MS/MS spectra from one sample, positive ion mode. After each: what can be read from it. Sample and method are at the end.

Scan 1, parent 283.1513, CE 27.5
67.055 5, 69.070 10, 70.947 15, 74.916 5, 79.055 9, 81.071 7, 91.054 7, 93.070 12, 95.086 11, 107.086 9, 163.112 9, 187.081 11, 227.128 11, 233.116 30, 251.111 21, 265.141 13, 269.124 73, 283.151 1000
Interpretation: Losses from the precursor: H2O to 265.141. By mass alone: 107.086 C8H11+, 95.086 C7H11+, 93.070 C7H9+, 91.054 C7H7+, 69.070 C5H9+.

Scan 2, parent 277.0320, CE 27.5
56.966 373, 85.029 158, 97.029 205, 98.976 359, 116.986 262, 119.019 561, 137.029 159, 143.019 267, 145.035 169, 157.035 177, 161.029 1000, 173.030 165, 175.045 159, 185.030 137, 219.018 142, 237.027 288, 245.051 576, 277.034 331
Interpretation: By mass alone: 97.029 C5H5O2+, 85.029 C4H5O2+.

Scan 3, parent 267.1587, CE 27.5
55.055 68 C4H7+, 57.034 200 C3H5O+, 67.055 114 C5H7+, 79.055 100 C6H7+, 81.034 1000 C5H5O+, 81.071 130 C6H9+, 83.086 133 C6H11+, 91.055 143 C7H7+, 95.050 211 C6H7O+, 105.070 135 C8H9+, 111.081 69 C7H11O+, 119.086 122 C9H11+, 129.070 71 C10H9+, 147.117 75 C11H15+, 157.101 103 C12H13+, 175.112 89 C12H15O+, 193.122 235 C12H17O2+, 267.159 720 precursor
Interpretation: C15H23O4+; most likely C15H22O4 as [M+H]+. No structure assigned. (p = 0.75).
Candidates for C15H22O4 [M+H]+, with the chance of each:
- O=C(CCCCCCCc1ccco1)OCC1CO1 (in silico) (0.14)
- none of these (0.86)

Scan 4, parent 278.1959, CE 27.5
56.050 65, 57.071 210 C4H9+, 58.066 120, 69.071 55 C5H9+, 71.086 58 C5H11+, 74.061 83, 81.070 83 C6H9+, 86.060 92, 88.076 523, 93.070 62 C7H9+, 104.071 60, 105.070 55 C8H9+, 132.102 117, 149.023 1000, 186.185 740 C11H24NO+, 193.122 74 C12H17O2+, 211.133 217 C12H19O3+, 230.211 272
Interpretation: The ion is C13H28NO5+. (p = 0.95).

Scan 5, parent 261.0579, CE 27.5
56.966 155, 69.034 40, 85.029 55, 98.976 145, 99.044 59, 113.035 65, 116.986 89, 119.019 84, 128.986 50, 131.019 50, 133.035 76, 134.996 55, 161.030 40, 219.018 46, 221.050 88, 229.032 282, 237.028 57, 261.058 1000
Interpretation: Losses from the precursor: CH4O to 229.032. By mass alone: 113.035 C4H5N2O2+, 99.044 C5H7O2+, 85.029 C4H5O2+.

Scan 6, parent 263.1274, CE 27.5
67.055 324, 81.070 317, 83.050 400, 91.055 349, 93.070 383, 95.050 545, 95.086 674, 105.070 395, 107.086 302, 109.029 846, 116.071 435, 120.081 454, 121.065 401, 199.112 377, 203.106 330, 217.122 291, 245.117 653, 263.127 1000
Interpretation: Losses from the precursor: H2O to 245.117, CH2O2 to 217.122, C2H4O2 to 203.106, CH2O2 + H2O to 199.112. By mass alone: 121.065 C8H9O+, 120.081 C8H10N+, 116.071 C5H10NO2+, 109.029 C6H5O2+, 107.086 C8H11+, 105.070 C8H9+, 95.086 C7H11+, 95.050 C6H7O+, 93.070 C7H9+, 91.055 C7H7+, 83.050 C5H7O+, 81.070 C6H9+. Possible markers: 120.081 (phenylalanine immonium), 91.055 (benzyl or tropylium).

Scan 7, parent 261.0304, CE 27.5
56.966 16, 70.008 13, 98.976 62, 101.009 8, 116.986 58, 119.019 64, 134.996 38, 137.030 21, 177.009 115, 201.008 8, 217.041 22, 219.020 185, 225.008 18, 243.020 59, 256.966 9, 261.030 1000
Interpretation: Losses from the precursor: H2O to 243.020, C2H2O to 219.020, CO2 to 217.041.

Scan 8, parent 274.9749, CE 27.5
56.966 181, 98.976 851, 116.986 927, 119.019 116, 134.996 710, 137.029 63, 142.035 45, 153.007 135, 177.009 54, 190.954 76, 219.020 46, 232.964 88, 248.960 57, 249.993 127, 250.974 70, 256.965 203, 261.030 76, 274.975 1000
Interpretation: Likely inorganic or metal-containing ion. (p = 0.80).

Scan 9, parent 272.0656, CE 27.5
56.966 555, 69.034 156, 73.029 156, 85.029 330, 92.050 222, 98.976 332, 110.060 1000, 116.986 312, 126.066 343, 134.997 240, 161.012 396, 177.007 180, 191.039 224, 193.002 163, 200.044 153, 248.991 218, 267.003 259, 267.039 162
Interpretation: Probably not a sample metabolite as such: calcium adduct ion, CaC6H18NO8+. (p = 0.50).

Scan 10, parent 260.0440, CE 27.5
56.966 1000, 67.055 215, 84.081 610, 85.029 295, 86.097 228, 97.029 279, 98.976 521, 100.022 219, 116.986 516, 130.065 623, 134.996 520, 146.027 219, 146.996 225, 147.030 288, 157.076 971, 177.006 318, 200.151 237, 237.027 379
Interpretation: Losses from the precursor: C8H13NO5 to 56.966. By mass alone: 97.029 C5H5O2+, 85.029 C4H5O2+, 84.081 C5H10N+. Possible markers: 84.081 (lysine or pipecolate immonium).

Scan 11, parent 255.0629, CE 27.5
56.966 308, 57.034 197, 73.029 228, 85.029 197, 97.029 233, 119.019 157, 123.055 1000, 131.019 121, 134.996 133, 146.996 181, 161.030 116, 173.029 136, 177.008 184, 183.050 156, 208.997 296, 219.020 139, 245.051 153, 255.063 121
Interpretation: By mass alone: 123.055 C6H7N2O+, 97.029 C5H5O2+, 85.029 C4H5O2+.

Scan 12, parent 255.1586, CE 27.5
55.055 262 C4H7+, 57.034 447 C3H5O+, 67.055 775 C5H7+, 69.071 211 C5H9+, 79.055 684 C6H7+, 81.070 376 C6H9+, 83.050 233 C5H7O+, 91.055 288 C7H7+, 93.070 797 C7H9+, 95.086 129 C7H11+, 97.065 204 C6H9O+, 97.102 172 C7H13+, 107.086 543 C8H11+, 135.117 1000 C10H15+, 145.101 177 C11H13+, 163.112 141 C11H15O+, 181.122 165 C11H17O2+, 255.158 888 precursor
Interpretation: C14H23O4+; most likely C14H22O4 as [M+H]+. No structure assigned. (p = 0.72).

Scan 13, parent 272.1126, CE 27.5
56.966 65, 69.034 67 C4H5O+, 81.034 43 C5H5O+, 85.029 258 C4H5O2+, 92.050 56 C6H6N+, 97.029 85 C5H5O2+, 98.976 71, 110.060 1000 C6H8NO+, 116.986 51, 127.039 50 C6H7O3+, 134.060 73 C8H8NO+, 145.049 40 C6H9O4+, 161.012 55, 191.040 46
Interpretation: Ion formula probably C12H18NO6+. This spectrum alone may not be enough to confirm it. (p = 0.76).

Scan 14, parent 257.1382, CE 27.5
57.034 65 C3H5O+, 105.070 284 C8H9+, 133.065 492 C9H9O+, 137.060 1000 C8H9O2+, 163.075 44 C10H11O2+, 165.091 290 C10H13O2+, 183.102 71 C10H15O3+
Interpretation: [M+H]+ of C13H20O5; best candidate, uncertain: 2-[4-(3-Hydroxypropyl)-2-methoxyphenoxy]-1,3-propanediol, COc1cc(CCCO)ccc1OC(CO)CO. Class: Phenol ethers. (p = 0.65).
Candidates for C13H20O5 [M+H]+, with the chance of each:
- 2-[4-(3-Hydroxypropyl)-2-methoxyphenoxy]-1,3-propanediol, COc1cc(CCCO)ccc1OC(CO)CO (0.65)
- none of these (0.35)

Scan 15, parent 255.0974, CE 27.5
56.966 125, 57.034 49 C3H5O+, 73.029 49 C3H5O2+, 85.029 53 C4H5O2+, 106.029 62 C6H4NO+, 123.055 1000 C6H7N2O+, 190.986 41, 208.997 112
Interpretation: Likely Nicotinamide riboside, NC(=O)c1ccc[n+](C2OC(CO)C(O)C2O)c1 (C11H15N2O5, [M]+). Class: Organooxygen compounds. (p = 0.87).
Candidates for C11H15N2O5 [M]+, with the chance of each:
- Nicotinamide riboside, NC(=O)c1ccc[n+](C2OC(CO)C(O)C2O)c1 (0.87)
- none of these (0.13)

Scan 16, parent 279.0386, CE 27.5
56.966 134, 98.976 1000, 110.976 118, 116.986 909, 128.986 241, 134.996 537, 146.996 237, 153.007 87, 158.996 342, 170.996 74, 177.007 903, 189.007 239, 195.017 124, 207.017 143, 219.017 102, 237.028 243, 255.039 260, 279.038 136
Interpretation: Probably not a sample metabolite as such: calcium adduct ion, CaC8H15O8+. (p = 0.84).

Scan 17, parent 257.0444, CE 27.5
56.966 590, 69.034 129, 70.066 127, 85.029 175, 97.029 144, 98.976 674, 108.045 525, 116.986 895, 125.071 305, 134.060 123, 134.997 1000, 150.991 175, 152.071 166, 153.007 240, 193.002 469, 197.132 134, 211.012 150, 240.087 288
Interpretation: By mass alone: 152.071 C8H10NO2+, 125.071 C6H9N2O+, 108.045 C6H6NO+, 85.029 C4H5O2+.

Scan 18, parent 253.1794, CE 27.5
67.055 144 C5H7+, 69.034 1000 C4H5O+, 79.055 76 C6H7+, 81.071 161 C6H9+, 91.055 125 C7H7+, 93.070 102 C7H9+, 95.086 101 C7H11+, 97.065 63 C6H9O+, 98.985 343, 105.070 71 C8H9+, 107.086 88 C8H11+, 109.101 71 C8H13+, 119.086 46 C9H11+, 121.101 66 C9H13+, 133.101 186 C10H13+, 151.112 62 C10H15O+, 225.148 71 C13H21O3+, 235.169 343 C15H23O2+
Interpretation: Tentatively the lipid FA 15:3;O (C15H24O3, [M+H]+). (p = 0.50).

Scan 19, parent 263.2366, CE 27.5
67.055 906 C5H7+, 69.071 186 C5H9+, 79.055 223 C6H7+, 81.070 1000 C6H9+, 83.086 143 C6H11+, 91.055 194 C7H7+, 93.070 250 C7H9+, 95.086 919 C7H11+, 105.070 148 C8H9+, 107.086 170 C8H11+, 109.101 499 C8H13+, 119.086 158 C9H11+, 121.101 206 C9H13+, 123.117 238 C9H15+, 133.101 156 C10H13+, 135.117 138 C10H15+, 245.226 387 C18H29+, 263.237 948 precursor
Interpretation: The ion is C18H31O+. Class: Fatty Acyls. (p = 1.00).

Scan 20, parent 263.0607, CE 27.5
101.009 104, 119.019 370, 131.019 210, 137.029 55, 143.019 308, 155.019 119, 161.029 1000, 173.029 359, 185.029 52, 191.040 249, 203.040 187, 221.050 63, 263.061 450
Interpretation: Losses from the precursor: C2H4O2 to 203.040, C5H8O4 to 131.019, C6H10O5 to 101.009.

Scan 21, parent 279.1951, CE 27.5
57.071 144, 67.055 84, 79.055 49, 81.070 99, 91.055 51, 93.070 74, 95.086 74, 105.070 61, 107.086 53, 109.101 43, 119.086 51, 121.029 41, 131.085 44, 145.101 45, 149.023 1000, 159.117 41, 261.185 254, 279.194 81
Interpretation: The ion is C17H27O3+.

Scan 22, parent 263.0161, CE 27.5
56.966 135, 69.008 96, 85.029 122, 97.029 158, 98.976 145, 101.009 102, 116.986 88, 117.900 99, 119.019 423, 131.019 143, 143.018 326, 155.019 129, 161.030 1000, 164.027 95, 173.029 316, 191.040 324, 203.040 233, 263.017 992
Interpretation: By mass alone: 85.029 C4H5O2+, 69.008 C2HN2O+.

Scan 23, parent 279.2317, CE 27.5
55.055 80 C4H7+, 57.071 147 C4H9+, 67.055 756 C5H7+, 69.071 90 C5H9+, 79.055 116 C6H7+, 81.071 793 C6H9+, 91.055 53 C7H7+, 93.070 147 C7H9+, 95.086 665 C7H11+, 105.070 53 C8H9+, 107.086 103 C8H11+, 109.101 360 C8H13+, 121.101 86 C9H13+, 123.117 206 C9H15+, 137.133 76 C10H17+, 145.101 54 C11H13+, 149.023 1000, 279.232 436 precursor
Interpretation: The ion is C18H31O2+. Class: Fatty Acyls. (p = 1.00).

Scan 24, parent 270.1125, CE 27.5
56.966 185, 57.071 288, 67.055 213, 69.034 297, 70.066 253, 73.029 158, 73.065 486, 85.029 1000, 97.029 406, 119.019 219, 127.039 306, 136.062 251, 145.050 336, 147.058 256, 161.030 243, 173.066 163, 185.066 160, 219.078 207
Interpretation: By mass alone: 136.062 C5H6N5+, 97.029 C5H5O2+, 85.029 C4H5O2+. Possible markers: 136.062 (protonated adenine).

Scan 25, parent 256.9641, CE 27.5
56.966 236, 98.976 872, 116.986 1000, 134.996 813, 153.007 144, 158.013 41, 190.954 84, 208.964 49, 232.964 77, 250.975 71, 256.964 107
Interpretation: Likely inorganic or metal-containing ion. (p = 0.80).
